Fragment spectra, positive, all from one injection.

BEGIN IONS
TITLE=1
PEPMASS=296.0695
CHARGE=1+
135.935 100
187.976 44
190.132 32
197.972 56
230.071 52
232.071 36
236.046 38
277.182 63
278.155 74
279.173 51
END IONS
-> Composition C12H14N3O4S+; not identified further. This scan alone may not settle the call. Some main peaks are unassigned, so the spectrum may be mixed. Observed at 146 s.

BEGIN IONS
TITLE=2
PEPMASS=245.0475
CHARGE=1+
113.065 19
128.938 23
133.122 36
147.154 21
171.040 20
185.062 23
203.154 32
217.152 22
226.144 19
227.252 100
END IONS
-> Low-mass fragments fit 171.040 C6H7N2O4+. Formula: undetermined. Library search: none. Observed at 176 s.

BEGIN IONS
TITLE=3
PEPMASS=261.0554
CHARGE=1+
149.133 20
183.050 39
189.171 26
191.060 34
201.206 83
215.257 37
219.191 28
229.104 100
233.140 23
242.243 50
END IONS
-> Tentative composition C10H8F2N4NaO+. Another ion of the same compound would help confirm this. Some main peaks are unassigned, so the spectrum may be mixed. Observed at 181 s.

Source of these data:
Organism: Homo sapiens
Instrument: LTQ Velos ETD
Material: blood plasma
Clinical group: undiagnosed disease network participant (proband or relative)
Method: LC-MS/MS lipidomics, positive mode
Title: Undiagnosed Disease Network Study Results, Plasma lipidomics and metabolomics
